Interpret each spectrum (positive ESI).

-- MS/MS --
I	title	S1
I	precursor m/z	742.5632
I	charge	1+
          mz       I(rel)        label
     60.0539           12
    104.1052           12   C5H14NO+
    184.0712          100 C5H15NO4P+
    185.0743           17
    185.0894            9
    311.1306           10
    474.9362           10
    564.5276           10
    603.5238           12
    742.5692           44 C42H81NO7P+ precursor
Interpretation: Likely formula C42H80NO7P ([M+H]+, ion C42H81NO7P+). This scan alone may not settle the call. (p = 0.76). Observed at 990 s. CE 20.

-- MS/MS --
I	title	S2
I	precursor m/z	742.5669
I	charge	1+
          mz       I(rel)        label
     44.0493            9     C2H6N+
     57.0690            9      C4H9+
    109.0988            6     C8H13+
    149.1305            6    C11H17+
    166.0613            7 C5H13NO3P+
    184.0709          100 C5H15NO4P+
    185.0729           11
    187.1479           10    C14H19+
    264.2624            8
    464.3778            8
Interpretation: Likely formula C42H80NO7P ([M+H]+, ion C42H81NO7P+). (p = 0.81). Observed at 990 s. CE 20.

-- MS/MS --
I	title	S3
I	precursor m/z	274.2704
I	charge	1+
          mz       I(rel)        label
     43.0548           58      C3H7+
     44.0501           33
     64.0008            7
     67.0631            7
     70.0641           37
     71.0849           33     C5H11+
    106.0080            7
    143.0559           10
    209.9059            7
    274.2707          100 C16H36NO2+ precursor
Interpretation: Tentative composition C16H36NO2+. (p = 0.66). Observed at 990 s. CE 20.

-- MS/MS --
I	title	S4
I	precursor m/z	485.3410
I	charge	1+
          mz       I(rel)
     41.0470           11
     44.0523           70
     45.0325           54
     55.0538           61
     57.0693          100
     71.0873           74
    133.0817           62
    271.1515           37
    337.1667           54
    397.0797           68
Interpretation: Fragments with one fitting formula: 57.0693 C4H9+, 55.0538 C4H7+, 45.0325 C2H5O+. Observed at 990 s. CE 20.

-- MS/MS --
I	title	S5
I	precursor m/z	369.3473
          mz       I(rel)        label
     57.0683           50      C4H9+
     58.0651           43
     67.0528          100      C5H7+
     71.0834           47     C5H11+
     81.0679           37      C6H9+
    105.0685           67      C8H9+
    147.1147           56    C11H15+
    215.1764           29 C16H23+ loss of C11H22
    279.1849           41
    369.3480           56 C27H45+ precursor
Interpretation: Tentative composition C27H45+. This scan alone may not settle the call. (p = 0.78). Observed at 991 s. CE 20.

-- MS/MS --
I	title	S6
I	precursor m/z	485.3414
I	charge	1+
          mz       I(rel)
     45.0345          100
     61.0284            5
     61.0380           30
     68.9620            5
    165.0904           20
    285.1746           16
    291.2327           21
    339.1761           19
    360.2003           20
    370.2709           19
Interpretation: Fragments with one fitting formula: 61.0284 C2H5O2+, 45.0345 C2H5O+. Observed at 991 s. CE 20.

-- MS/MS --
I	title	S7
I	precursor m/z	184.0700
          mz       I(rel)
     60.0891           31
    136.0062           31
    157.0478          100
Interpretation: Tentative composition C5H15NO4P+. May be an in-source fragment. (p = 0.81). Observed at 991 s. CE 20.

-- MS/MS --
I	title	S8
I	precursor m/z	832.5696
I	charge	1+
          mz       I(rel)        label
    146.0905           26
    146.9807           33 C2H5NaO4P+
    184.0717           24
    627.5235           43
    650.5763           38
    651.5728           40
    652.5903          100
    776.5811           34 C44H84NNaO6P+ loss of C2O2
    830.5365           25
    832.5693           77 C46H84NNaO8P+ precursor
Interpretation: A weak lead: PC 38:4, C46H84NO8P, [M+Na]+. Another ion of the same compound would help confirm this. (p = 0.64). Observed at 991 s. CE 20.

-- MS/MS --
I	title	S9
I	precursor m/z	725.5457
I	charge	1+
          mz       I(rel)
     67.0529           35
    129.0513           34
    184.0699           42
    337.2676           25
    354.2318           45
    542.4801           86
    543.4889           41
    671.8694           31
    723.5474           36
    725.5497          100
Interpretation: Tentative composition C41H78N2O6P+. This scan alone may not settle the call. Observed at 991 s. CE 20.

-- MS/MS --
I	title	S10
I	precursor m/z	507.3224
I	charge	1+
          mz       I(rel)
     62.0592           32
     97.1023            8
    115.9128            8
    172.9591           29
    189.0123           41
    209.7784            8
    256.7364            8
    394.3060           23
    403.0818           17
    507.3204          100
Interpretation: Fragments with one fitting formula: 97.1023 C7H13+, 62.0592 C2H8NO+. Observed at 991 s. CE 20.

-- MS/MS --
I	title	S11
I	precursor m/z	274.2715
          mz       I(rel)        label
     44.0484           34     C2H6N+
     51.0245            8      C4H3+
     57.0686           43      C4H9+
     70.0667           42     C4H8N+
     76.0257            8
     77.8787            8
     80.0515           43
     82.9148            8
    166.8704           16
    274.2729          100 C16H36NO2+ precursor
Interpretation: [M+H]+ of C16H35NO2; a weak lead is Lauryldiethanolamine, CCCCCCCCCCCCN(CCO)CCO or something close to it. This scan alone may not settle the call. (p = 0.65). Observed at 991 s. CE 20.
Possible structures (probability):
Palmitic acid, CCCCCCCCCCCCCCCC(=O)O as [M+NH4]+, p=30%
Lauryldiethanolamine, CCCCCCCCCCCCN(CCO)CCO as [M+H]+, p=17%
none of these, p=53%

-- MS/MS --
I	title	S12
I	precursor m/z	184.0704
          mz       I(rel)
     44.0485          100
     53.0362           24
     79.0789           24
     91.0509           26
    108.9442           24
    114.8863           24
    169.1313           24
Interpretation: Tentative composition C5H15NO4P+. May be an in-source fragment. Observed at 992 s. CE 20.

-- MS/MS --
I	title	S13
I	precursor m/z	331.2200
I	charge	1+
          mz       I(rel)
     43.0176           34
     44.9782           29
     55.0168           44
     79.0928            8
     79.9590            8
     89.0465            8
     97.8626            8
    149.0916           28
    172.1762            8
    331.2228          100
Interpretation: Fragments with one fitting formula: 55.0168 C3H3O+, 43.0176 C2H3O+. Observed at 992 s. CE 20.

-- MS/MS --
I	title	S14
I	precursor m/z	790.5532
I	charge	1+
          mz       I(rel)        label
    124.9977            3
    146.9789            3
    184.0702          100 C5H15NO4P+
    185.0735           11
    186.0744            6
    606.5490            3
    780.5372            3
    788.6019           13
    788.6613            9
    790.5614            8 C42H81NO10P+ precursor
Interpretation: Likely formula C42H80NO10P ([M+H]+, ion C42H81NO10P+). (p = 0.88). Observed at 992 s. CE 20.

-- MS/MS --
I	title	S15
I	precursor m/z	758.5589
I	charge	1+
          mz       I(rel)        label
    124.9982            7   C2H6O4P+
    184.0709          100 C5H15NO4P+
    185.0737            8
    758.5594           31 C42H81NO8P+ precursor
Interpretation: A weak lead: PC 34:2, C42H80NO8P, [M+H]+. This scan alone may not settle the call. (p = 0.50). Observed at 992 s. CE 20.

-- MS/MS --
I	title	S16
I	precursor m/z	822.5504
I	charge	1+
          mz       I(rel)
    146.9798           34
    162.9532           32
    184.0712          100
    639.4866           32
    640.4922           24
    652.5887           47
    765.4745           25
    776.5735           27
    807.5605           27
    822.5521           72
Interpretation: A weak lead: PC 38:7;O, C46H78NO9P, [M+H]+. The selected precursor is its M+2 isotope peak. (p = 0.64) The spectrum may be mixed. Observed at 992 s. CE 20.

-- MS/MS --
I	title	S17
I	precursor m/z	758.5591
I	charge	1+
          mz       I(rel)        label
    124.9975            5   C2H6O4P+
    184.0707          100 C5H15NO4P+
    185.0736            3
    758.5590           17 C42H81NO8P+ precursor
Interpretation: Likely the lipid PC 34:2 (C42H80NO8P, [M+H]+). This scan alone may not settle the call. (p = 0.88). Observed at 993 s. CE 20.

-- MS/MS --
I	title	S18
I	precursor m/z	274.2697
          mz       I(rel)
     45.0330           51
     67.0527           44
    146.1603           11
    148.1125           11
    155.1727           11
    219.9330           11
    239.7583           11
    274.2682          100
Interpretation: Fragments with one fitting formula: 45.0330 C2H5O+. Tentative formulas, best first: C16H36NO2+ (score 0.19, explains 56%). Observed at 993 s. CE 20.

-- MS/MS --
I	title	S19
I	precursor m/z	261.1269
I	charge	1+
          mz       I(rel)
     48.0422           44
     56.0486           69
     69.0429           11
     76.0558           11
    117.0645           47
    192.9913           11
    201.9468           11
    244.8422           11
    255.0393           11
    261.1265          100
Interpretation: Fragments with one fitting formula: 69.0429 C3H5N2+, 56.0486 C3H6N+. Observed at 993 s. CE 20.

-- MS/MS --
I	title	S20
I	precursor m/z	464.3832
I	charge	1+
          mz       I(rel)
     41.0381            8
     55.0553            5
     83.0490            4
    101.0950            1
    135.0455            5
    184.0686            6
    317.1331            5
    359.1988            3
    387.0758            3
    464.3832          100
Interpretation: Fragments with one fitting formula: 55.0553 C4H7+, 41.0381 C3H5+. Observed at 994 s. CE 20.

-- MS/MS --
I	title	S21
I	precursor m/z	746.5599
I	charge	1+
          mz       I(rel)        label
     60.0816           11    C3H10N+
     71.0729            8
     86.0948            8    C5H12N+
    184.0710          100 C5H15NO4P+
    184.0979            6  C9H14NO3+
    185.0702            9
    376.2080            7
    605.5452            7 C39H73O4+ loss of C2H8NO4P
    744.5757           15
    746.5587           23 C41H81NO8P+ precursor
Interpretation: Tentative composition C41H81NO8P+. (p = 0.75). Observed at 995 s. CE 20.

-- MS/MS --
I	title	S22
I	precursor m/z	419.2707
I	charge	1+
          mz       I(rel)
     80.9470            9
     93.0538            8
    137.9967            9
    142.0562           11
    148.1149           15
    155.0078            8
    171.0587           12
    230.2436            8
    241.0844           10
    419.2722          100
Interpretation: Fragments with one fitting formula: 93.0538 C3H9O3+. Observed at 995 s. CE 20.

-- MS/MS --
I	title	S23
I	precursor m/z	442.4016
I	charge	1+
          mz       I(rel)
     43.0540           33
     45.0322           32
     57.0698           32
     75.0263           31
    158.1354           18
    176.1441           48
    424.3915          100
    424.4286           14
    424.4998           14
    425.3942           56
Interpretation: Precursor loses H2O to 424.3915. Fragments with one fitting formula: 57.0698 C4H9+, 45.0322 C2H5O+, 43.0540 C3H7+. Observed at 996 s. CE 20.

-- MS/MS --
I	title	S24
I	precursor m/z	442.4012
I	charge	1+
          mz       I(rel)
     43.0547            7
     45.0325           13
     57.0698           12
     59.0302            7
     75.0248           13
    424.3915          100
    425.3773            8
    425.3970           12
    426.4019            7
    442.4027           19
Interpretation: Precursor loses H2O to 424.3915. Tentative formulas, best first: C30H52NO+ (score 0.86, explains 47%); C25H52N3O3+ (score 0.10, explains 51%). If right, neutral C30H51NO, [M+H]+. If C30H52NO+: fragments: 425.3773 C30H49O+, 424.3915 C30H50N+, 57.0698 C4H9+, 45.0325 C2H5O+, 43.0547 C3H7+. Observed at 996 s. CE 20.

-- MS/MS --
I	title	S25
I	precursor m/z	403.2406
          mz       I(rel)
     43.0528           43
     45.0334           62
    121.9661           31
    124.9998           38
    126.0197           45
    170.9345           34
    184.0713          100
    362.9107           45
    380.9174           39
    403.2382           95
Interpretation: Fragments with one fitting formula: 45.0334 C2H5O+, 43.0528 C3H7+. Observed at 996 s. CE 20.

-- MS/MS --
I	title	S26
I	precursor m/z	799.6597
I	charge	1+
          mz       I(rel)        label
     57.0686            4
    146.9822            4
    184.0709          100 C5H15NO4P+
    185.0756            6
    327.2235            4
    503.3215            5 C25H48N2O6P+
    597.4757            3
    796.9866            4
    797.6152            4
    799.6536           15
Interpretation: Likely the lipid SM 41:2;O2 (C46H91N2O6P, [M+H]+). (p = 0.75). Observed at 996 s. CE 20.

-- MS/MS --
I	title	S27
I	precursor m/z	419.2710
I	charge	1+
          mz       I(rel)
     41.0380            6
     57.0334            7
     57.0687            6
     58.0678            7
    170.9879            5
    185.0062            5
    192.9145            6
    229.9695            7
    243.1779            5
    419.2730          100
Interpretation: Fragments with one fitting formula: 57.0687 C4H9+, 57.0334 C3H5O+, 41.0380 C3H5+. Observed at 997 s. CE 20.

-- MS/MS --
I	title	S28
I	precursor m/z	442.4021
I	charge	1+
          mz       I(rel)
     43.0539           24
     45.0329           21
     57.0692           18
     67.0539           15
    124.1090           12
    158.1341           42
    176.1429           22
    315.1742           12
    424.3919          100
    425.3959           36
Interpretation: Precursor loses H2O to 424.3919. Fragments with one fitting formula: 57.0692 C4H9+, 45.0329 C2H5O+, 43.0539 C3H7+. Observed at 997 s. CE 20.

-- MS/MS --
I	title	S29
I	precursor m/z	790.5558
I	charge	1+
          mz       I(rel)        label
     86.0955            6    C5H12N+
    124.9987            7   C2H6O4P+
    146.9810            6
    184.0710          100 C5H15NO4P+
    185.0744           19
    605.5395            6
    781.5461            6
    788.5972           17
    788.6644           12
    790.5655            5
Interpretation: Likely formula C42H80NO10P ([M+H]+, ion C42H81NO10P+). This scan alone may not settle the call. (p = 0.87) The spectrum may be mixed. Observed at 997 s. CE 20.

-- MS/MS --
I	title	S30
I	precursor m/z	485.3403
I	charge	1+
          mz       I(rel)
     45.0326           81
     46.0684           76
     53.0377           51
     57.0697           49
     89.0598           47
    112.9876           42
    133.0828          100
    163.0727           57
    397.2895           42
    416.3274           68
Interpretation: Fragments with one fitting formula: 89.0598 C4H9O2+, 57.0697 C4H9+, 45.0326 C2H5O+. Commonly read as 89.0598 (polyethylene glycol unit), though other structures fit. Observed at 997 s. CE 20.

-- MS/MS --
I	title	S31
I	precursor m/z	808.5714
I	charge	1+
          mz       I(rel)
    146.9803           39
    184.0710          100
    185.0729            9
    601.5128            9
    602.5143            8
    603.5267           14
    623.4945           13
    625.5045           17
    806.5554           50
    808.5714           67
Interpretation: A weak lead: PC 38:6, C46H80NO8P, [M+H]+. The selected precursor is its M+2 isotope peak. (p = 0.60). Observed at 997 s. CE 20.

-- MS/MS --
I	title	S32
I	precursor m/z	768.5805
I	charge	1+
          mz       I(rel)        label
     44.0598            5
    146.9798           14
    158.9629            5
    184.0708          100 C5H15NO4P+
    208.1065            5 C8H19NO3P+
    563.5061            5  C36H67O4+
    576.4930            5
    761.5721            5
    766.5580            6
    768.5796           30 C44H83NO7P+ precursor
Interpretation: Tentative composition C44H83NO7P+. Class: Glycerophospholipids. (p = 0.84). Observed at 997 s. CE 20.

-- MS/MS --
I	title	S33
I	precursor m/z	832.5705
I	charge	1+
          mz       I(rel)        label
    146.9810           56 C2H5NaO4P+
    184.0711           91
    648.5538           19
    649.5105           50
    650.5135           18
    650.5735           30
    651.5787           20
    652.5908           47
    830.6680           19
    832.5706          100 C46H84NNaO8P+ precursor
Interpretation: Tentative composition C46H84NNaO8P+. Another ion of the same compound would help confirm this. (p = 0.85). Observed at 997 s. CE 20.

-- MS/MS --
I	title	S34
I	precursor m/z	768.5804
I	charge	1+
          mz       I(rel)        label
     86.0951            7    C5H12N+
    146.9810            7
    184.0708          100 C5H15NO4P+
    185.0635            7
    185.0750           10
    239.2351            9   C16H31O+
    753.5775            8
    758.5658           12
    759.5488            6
    768.5807           44 C44H83NO7P+ precursor
Interpretation: Tentative composition C44H83NO7P+. (p = 0.67). Observed at 998 s. CE 20.

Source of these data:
Species: Homo sapiens
MS platform: Bruker TIMS tof MS
Study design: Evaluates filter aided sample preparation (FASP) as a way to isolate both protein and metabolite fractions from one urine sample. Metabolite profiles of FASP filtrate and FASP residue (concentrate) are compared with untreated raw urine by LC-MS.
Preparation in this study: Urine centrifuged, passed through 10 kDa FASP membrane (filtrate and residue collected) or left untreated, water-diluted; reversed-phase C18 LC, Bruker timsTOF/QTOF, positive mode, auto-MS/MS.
Material: urine
Extract: FASP filtrate
Sample metadata: chromatography: Reversed phase; Bruker Intensity Solo 1.8 C18-2 (2.1 × 100 mm 1.8 μm 90 Å); factor: Metabolite peak Area
Dataset: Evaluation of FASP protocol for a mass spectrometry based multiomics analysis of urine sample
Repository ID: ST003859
